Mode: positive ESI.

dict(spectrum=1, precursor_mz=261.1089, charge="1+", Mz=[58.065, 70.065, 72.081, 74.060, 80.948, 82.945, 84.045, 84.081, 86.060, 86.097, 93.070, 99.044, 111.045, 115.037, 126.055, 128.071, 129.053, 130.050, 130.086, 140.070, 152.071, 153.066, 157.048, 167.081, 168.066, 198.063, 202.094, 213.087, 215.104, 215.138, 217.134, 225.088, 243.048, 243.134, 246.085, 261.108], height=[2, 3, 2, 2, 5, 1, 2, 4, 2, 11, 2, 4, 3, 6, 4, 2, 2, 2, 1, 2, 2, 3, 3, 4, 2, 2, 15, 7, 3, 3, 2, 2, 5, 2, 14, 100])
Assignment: Ion formula probably C10H17N2O6+. Estimated probability 0.84. It comes off at 55 s.
Peaks: 261.108 C10H17N2O6+ precursor | 246.085 C9H14N2O6+• | 225.088 C10H13N2O4+ (2 H2O lost) | 215.104 C9H15N2O4+ (CH2O2 lost) | 213.087 C9H13N2O4+ (CH4O2 lost) | 168.066 C8H10NO3+ (C2H7NO3 lost) | 167.081 C8H11N2O2+ (C2H6O4 lost) | 153.066 C7H9N2O2+ | 152.071 C8H10NO2+ | 140.070 C7H10NO2+ | 130.086 C6H12NO2+ | 130.050 C5H8NO3+ | 128.071 C6H10NO2+ | 126.055 C6H8NO2+ | 111.045 C6H7O2+ | 99.044 C5H7O2+ | 93.070 C7H9+ | 86.097 C5H12N+ | 86.060 C4H8NO+ | 84.081 C5H10N+ | 84.045 C4H6NO+ | 74.060 C3H8NO+ | 72.081 C4H10N+ | 70.065 C4H8N+ | 58.065 C3H8N+

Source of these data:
Source given for the study: environmental samples
Acquired on: Q Exactive
Sample metadata: setting: pier surface seawater; method: positive mode, MS2 DDA, Q Exactive; extract: solid phase extraction (PPL); material: surface seawater dissolved organic matter
Project: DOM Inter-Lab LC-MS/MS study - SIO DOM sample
Keywords: DOM, LC-MS/MS, Inter-Lab comparison
